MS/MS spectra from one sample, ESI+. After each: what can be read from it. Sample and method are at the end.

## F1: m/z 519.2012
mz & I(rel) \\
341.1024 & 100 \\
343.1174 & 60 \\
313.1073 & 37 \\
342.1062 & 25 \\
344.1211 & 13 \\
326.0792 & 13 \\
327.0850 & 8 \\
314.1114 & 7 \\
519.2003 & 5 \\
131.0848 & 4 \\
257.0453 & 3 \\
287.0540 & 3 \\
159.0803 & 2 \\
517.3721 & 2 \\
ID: Ion formula probably C30H31O8+. (p = 0.81). It comes off at 5.6 min.
Peaks:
  519.2003 C30H31O8+ (precursor)
  343.1174 C19H19O6+
  341.1024 C19H17O6+
  327.0850 C18H15O6+
  326.0792 C18H14O6+•
  313.1073 C18H17O5+

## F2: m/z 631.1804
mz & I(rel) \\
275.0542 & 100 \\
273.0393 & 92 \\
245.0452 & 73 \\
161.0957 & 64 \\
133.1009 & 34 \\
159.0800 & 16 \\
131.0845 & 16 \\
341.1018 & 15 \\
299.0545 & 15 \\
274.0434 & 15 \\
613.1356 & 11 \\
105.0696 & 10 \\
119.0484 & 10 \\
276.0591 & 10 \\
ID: Small ions: 133.1009 C10H13+, 105.0696 C8H9+. It comes off at 4.5 min.

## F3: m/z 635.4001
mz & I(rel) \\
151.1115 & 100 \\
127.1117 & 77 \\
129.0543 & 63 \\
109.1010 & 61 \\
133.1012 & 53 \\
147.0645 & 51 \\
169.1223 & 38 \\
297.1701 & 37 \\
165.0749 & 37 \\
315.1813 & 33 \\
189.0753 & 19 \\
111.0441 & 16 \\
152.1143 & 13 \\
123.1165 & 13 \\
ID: Small ions: 169.1223 C10H17O2+, 151.1115 C10H15O+, 133.1012 C10H13+, 129.0543 C6H9O3+, 127.1117 C8H15O+, 123.1165 C9H15+, 111.0441 C6H7O2+, 109.1010 C8H13+. It comes off at 5.0 min.

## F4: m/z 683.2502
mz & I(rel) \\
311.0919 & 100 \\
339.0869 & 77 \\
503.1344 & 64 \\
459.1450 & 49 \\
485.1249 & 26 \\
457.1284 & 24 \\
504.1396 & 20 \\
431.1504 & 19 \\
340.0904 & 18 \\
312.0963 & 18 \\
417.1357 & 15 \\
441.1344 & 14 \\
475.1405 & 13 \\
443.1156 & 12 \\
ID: Ion formula probably C39H39O11+. (p = 0.76). It comes off at 5.9 min.
Peaks:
  503.1344 C28H23O9+
  459.1450 C27H23O7+
  457.1284 C27H21O7+
  441.1344 C27H21O6+
  339.0869 C19H15O6+
  311.0919 C18H15O5+

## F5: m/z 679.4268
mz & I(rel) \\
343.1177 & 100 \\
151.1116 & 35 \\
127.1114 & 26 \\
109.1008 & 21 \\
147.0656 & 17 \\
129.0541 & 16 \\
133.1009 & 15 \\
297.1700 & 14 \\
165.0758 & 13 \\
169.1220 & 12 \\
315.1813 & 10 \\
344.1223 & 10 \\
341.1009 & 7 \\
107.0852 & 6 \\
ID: Small ions: 169.1220 C10H17O2+, 151.1116 C10H15O+, 133.1009 C10H13+, 127.1114 C8H15O+, 109.1008 C8H13+, 107.0852 C8H11+. It comes off at 4.9 min.

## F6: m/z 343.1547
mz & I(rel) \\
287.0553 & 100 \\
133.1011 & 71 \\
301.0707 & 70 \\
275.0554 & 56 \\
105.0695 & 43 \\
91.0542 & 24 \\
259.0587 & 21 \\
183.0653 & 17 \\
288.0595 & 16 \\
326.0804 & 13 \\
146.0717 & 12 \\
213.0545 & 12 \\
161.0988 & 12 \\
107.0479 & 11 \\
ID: The ion is C20H23O5+. It comes off at 4.6 min.

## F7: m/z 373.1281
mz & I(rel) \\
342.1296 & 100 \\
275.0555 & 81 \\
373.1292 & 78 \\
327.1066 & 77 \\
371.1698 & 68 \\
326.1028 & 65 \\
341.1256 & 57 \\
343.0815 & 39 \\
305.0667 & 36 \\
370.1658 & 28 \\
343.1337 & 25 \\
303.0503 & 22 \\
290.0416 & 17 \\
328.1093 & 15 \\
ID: The ion is C20H21O7+. This scan alone may not settle the call. Much of the strong signal is not assigned to this ion. It comes off at 4.8 min.

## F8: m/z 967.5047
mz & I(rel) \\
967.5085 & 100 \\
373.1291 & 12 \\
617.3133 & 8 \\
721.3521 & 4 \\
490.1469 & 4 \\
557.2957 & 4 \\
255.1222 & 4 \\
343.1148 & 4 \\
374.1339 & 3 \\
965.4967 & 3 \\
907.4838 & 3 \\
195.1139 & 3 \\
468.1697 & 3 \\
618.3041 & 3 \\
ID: Losses from the precursor: C2H4O2 to 907.4838. It comes off at 4.5 min.

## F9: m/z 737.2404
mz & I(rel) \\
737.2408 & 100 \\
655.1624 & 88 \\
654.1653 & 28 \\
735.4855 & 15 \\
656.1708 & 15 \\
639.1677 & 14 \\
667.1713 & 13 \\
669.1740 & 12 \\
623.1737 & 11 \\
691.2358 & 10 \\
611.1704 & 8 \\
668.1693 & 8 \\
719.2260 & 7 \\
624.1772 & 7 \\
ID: Losses from the precursor: C5H8 to 669.1740. Ranked ion formulas (unconfirmed): C33H41N2O17+, score 0.76. Top candidate: [M+H]+ of C33H40N2O17. If C33H41N2O17+: peaks explained: 719.2260 C33H39N2O16+, 691.2358 C32H39N2O15+, 669.1740 C28H33N2O17+, 654.1653 C28H32NO17+, 623.1737 C32H31O13+, 611.1704 C26H31N2O15+. It comes off at 5.8 min.

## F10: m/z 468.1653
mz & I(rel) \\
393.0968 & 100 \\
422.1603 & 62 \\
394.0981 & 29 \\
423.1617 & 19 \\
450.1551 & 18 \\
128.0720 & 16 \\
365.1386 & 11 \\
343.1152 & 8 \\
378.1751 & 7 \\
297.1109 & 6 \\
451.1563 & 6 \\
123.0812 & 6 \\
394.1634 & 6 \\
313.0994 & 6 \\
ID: Ion formula probably C25H26NO8+. (p = 0.60). It comes off at 5.1 min.
Peaks:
  450.1551 C25H24NO7+ (H2O lost)
  422.1603 C24H24NO6+ (CH2O2 lost)
  394.1634 C23H24NO5+ (C2H2O3 lost)
  393.0968 C22H17O7+ (C3H9NO lost)
  365.1386 C22H21O5+
  297.1109 C18H17O4+
  123.0812 C8H11O+

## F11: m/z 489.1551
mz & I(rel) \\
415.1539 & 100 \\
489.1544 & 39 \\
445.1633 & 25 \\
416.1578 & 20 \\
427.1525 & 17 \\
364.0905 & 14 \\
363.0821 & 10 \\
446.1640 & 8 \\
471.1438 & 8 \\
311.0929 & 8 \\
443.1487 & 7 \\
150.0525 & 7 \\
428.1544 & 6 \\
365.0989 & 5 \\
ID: Ion formula probably C28H25O8+. (p = 0.57). It comes off at 5.0 min.
Peaks:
  489.1544 C28H25O8+ (precursor)
  471.1438 C28H23O7+ (H2O lost)
  445.1633 C27H25O6+ (CO2 lost)
  443.1487 C27H23O6+ (CH2O2 lost)
  427.1525 C27H23O5+ (CH2O3 lost)
  415.1539 C26H23O5+ (C2H2O3 lost)

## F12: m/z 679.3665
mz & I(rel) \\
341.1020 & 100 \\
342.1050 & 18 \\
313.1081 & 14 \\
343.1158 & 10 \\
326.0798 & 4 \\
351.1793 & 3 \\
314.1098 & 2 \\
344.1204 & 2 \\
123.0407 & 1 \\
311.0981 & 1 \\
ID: Tentatively CCCCCCCCCCC(C(=O)O)C1(C(=O)O)CCC(=O)O1 or a related isomer (C17H28O6, [2M+Na]+). Another ion of the same compound would help confirm this. (p = 0.68). It comes off at 4.6 min.
Peaks:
  341.1020 C19H17O6+

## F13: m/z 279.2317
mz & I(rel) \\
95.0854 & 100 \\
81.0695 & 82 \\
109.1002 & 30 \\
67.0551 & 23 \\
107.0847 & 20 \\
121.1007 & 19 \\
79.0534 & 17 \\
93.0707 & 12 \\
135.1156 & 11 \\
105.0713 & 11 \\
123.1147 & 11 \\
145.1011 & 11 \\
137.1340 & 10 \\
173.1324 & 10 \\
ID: Likely the lipid FA 18:3 (C18H30O2, [M+H]+). (p = 0.81). It comes off at 5.8 min.
Peaks:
  145.1011 C11H13+
  135.1156 C10H15+
  121.1007 C9H13+
  109.1002 C8H13+
  107.0847 C8H11+
  95.0854 C7H11+
  81.0695 C6H9+
  79.0534 C6H7+

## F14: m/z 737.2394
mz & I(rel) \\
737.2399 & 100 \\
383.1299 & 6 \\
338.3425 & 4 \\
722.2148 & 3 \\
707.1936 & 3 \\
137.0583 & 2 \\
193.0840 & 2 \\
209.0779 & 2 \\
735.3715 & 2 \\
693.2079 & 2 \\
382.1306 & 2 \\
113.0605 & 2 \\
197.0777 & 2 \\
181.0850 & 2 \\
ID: No confident match or formula. It comes off at 6.8 min.

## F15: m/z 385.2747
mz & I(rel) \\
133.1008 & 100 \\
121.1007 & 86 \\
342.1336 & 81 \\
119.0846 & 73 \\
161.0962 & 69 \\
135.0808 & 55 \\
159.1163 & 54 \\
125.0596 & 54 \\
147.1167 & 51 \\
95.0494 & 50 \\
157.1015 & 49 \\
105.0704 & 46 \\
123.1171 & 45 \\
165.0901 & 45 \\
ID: Ion formula probably C25H37O3+. (p = 0.84). It comes off at 5.6 min.
Peaks:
  165.0901 C10H13O2+
  161.0962 C11H13O+
  159.1163 C12H15+
  157.1015 C12H13+
  147.1167 C11H15+
  135.0808 C9H11O+
  133.1008 C10H13+
  125.0596 C7H9O2+
  123.1171 C9H15+
  121.1007 C9H13+
  119.0846 C9H11+
  105.0704 C8H9+
  95.0494 C6H7O+

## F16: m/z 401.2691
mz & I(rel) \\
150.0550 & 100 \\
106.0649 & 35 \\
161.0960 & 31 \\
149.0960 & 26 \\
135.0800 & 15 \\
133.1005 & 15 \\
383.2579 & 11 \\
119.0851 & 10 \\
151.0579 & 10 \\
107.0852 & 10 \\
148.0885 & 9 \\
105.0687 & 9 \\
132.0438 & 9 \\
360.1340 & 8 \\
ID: Likely formula C25H36O4 ([M+H]+, ion C25H37O4+). Much of the strong signal is not assigned to this ion. It comes off at 5.4 min.

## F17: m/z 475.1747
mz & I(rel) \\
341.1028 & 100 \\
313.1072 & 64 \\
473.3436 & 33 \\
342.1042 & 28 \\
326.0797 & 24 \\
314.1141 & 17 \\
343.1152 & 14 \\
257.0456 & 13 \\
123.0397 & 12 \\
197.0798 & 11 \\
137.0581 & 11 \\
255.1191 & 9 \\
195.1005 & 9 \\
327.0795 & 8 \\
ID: Ion formula probably C28H27O7+. (p = 0.70). It comes off at 6.1 min.
Peaks:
  341.1028 C19H17O6+
  314.1141 C18H18O5+•
  313.1072 C18H17O5+
  197.0798 C10H13O4+
  195.1005 C11H15O3+

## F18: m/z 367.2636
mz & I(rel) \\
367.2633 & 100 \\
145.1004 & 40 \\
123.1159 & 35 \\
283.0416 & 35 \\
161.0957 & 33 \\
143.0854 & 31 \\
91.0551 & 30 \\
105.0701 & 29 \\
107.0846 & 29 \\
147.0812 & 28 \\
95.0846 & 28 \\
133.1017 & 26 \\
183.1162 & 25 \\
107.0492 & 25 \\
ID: Ion formula probably C25H35O2+. It comes off at 6.6 min.

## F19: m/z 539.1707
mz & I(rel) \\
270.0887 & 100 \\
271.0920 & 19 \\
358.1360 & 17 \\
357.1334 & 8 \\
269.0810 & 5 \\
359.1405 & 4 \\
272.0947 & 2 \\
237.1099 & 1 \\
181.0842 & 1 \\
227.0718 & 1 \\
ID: Ion formula probably C32H27O8+. (p = 0.63). It comes off at 6.0 min.
Peaks:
  358.1360 C27H18O+•
  357.1334 C20H21O6+
  270.0887 C16H14O4+•
  269.0810 C16H13O4+

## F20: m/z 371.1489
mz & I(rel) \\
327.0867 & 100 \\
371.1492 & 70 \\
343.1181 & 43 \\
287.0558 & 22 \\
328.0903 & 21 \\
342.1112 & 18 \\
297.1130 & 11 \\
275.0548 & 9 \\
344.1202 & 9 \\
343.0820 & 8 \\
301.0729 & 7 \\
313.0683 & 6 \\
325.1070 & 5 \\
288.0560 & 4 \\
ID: Likely formula C21H22O6 ([M+H]+, ion C21H23O6+). (p = 0.89). It comes off at 5.2 min.
Chance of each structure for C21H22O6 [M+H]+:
  CCC1=C(O)c2c(oc(-c3ccc(O)c(O)c3)cc2=O)C(CC)(CC)C1=O: 43%
  not listed: 57%
Peaks:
  371.1492 C21H23O6+ (precursor)
  343.1181 C19H19O6+ (C2H4 lost)
  327.0867 C18H15O6+ (C3H8 lost)
  325.1070 C19H17O5+ (C2H6O lost)
  297.1130 C18H17O4+ (C3H6O2 lost)
  287.0558 C15H11O6+ (C6H12 lost)
  275.0548 C14H11O6+ (C7H12 lost)

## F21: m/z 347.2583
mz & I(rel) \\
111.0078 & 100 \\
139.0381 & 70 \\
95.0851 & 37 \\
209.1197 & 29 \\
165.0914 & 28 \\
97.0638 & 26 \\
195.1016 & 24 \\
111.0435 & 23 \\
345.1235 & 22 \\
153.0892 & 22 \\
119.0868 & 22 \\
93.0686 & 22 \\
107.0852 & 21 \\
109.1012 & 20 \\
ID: Likely formula C22H34O3 ([M+H]+, ion C22H35O3+). (p = 0.82). It comes off at 6.0 min.
Chance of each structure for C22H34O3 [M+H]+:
  CCCCCC=CCC=CCCCCCCCc1cc(O)cc(=O)o1 (in silico): 22%
  not listed: 78%
Peaks:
  195.1016 C11H15O3+
  165.0914 C10H13O2+
  139.0381 C7H7O3+
  111.0435 C6H7O2+
  111.0078 C5H3O3+
  109.1012 C8H13+
  107.0852 C8H11+
  97.0638 C6H9O+
  95.0851 C7H11+

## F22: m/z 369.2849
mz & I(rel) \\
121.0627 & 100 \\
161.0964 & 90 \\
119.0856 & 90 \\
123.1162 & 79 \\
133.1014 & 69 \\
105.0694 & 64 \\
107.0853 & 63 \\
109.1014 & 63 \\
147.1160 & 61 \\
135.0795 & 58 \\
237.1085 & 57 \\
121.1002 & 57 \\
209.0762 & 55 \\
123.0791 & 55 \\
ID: Small ions: 147.1160 C11H15+, 133.1014 C10H13+, 123.1162 C9H15+, 121.1002 C9H13+, 119.0856 C9H11+, 109.1014 C8H13+, 107.0853 C8H11+, 105.0694 C8H9+. It comes off at 6.1 min.

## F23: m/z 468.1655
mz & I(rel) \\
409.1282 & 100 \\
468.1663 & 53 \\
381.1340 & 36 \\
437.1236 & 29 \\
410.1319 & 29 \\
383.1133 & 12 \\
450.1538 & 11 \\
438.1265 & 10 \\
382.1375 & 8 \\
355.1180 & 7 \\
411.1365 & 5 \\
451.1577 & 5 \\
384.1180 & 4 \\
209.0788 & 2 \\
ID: Losses from the precursor: H2O to 450.1538, CH5N to 437.1236. Ranked ion formulas (unconfirmed): C23H27NNaO8+, score 0.18. It comes off at 6.1 min.

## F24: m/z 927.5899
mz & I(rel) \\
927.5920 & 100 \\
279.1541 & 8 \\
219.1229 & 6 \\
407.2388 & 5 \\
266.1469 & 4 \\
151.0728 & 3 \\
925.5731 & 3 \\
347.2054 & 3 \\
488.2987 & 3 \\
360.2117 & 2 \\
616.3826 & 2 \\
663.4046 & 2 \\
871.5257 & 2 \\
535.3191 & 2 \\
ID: Losses from the precursor: C4H8 to 871.5257. It comes off at 6.9 min.

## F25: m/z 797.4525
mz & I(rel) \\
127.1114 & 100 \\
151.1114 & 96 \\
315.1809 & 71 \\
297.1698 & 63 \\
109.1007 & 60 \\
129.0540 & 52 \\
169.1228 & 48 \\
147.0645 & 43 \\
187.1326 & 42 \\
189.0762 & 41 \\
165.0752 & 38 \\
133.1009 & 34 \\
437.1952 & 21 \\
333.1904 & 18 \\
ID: Ion formula probably C38H69O17+. (p = 0.57). It comes off at 4.6 min.
Peaks:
  437.1952 C26H29O6+
  333.1904 C16H29O7+
  315.1809 C16H27O6+
  297.1698 C16H25O5+
  189.0762 C8H13O5+
  187.1326 C10H19O3+
  169.1228 C10H17O2+
  165.0752 C6H13O5+
  151.1114 C10H15O+
  147.0645 C6H11O4+
  133.1009 C10H13+
  129.0540 C6H9O3+
  127.1114 C8H15O+
  109.1007 C8H13+

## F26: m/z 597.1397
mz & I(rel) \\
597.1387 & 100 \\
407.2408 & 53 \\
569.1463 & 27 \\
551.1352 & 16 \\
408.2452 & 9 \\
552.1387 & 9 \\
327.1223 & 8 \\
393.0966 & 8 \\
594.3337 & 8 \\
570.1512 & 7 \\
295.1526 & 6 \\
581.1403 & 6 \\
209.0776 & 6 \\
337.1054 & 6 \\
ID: The ion is C33H25O11+. Another ion of the same compound would help confirm this. It comes off at 6.1 min.

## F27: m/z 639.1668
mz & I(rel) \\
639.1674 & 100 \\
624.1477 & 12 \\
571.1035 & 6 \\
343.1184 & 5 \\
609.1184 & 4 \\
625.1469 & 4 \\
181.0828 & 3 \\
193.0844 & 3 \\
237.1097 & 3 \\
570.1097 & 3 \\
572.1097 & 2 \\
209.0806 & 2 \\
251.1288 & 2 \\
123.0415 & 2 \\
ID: Ion formula probably C34H29Cl2N6O3+. (p = 0.58). It comes off at 5.2 min.
Peaks:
  639.1674 C34H29Cl2N6O3+ (precursor)
  609.1184 C32H23Cl2N6O3+ (C2H6 lost)
  571.1035 C29H21Cl2N6O3+ (C5H8 lost)
  570.1097 C30H22Cl2N5O3+ (C4H7N lost)
  251.1288 C15H15N4+
  237.1097 C9H13N6O2+
  193.0844 C6H14ClN4O+
  181.0828 C6H9N6O+

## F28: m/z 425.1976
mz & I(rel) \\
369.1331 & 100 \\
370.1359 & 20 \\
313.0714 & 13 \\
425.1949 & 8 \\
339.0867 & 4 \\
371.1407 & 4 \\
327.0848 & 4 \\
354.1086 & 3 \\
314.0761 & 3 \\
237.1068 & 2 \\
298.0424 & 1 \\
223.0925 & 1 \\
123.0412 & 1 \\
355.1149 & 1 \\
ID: [M+H]+ of C25H28O6; probably beta-Mangostin, COc1cc2oc3cc(O)c(OC)c(CC=C(C)C)c3c(=O)c2c(O)c1CC=C(C)C or a near isomer. (p = 0.71). It comes off at 6.1 min.
Chance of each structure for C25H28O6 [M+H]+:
  beta-Mangostin, COc1cc2oc3cc(O)c(OC)c(CC=C(C)C)c3c(=O)c2c(O)c1CC=C(C)C: 19%
  Cowaxanthone B, COc1cc2oc3cc(O)c(CC=C(C)C)c(O)c3c(=O)c2c(CC=C(C)C)c1OC: 5%
  not listed: 76%
Peaks:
  425.1949 C25H29O6+ (precursor)
  369.1331 C21H21O6+ (C4H8 lost)
  339.0867 C19H15O6+ (C6H14 lost)
  313.0714 C17H13O6+

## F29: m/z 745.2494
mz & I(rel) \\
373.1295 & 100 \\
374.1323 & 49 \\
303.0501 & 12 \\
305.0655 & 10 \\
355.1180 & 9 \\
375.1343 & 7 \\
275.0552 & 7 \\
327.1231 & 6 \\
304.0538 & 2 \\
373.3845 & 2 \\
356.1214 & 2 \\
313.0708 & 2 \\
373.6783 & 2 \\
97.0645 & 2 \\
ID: Ion formula probably C40H41O14+. Another ion of the same compound would help confirm this. It comes off at 4.6 min.

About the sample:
Organism or sample type: Penicillium janczewskii
MS platform: impact HD
Preparation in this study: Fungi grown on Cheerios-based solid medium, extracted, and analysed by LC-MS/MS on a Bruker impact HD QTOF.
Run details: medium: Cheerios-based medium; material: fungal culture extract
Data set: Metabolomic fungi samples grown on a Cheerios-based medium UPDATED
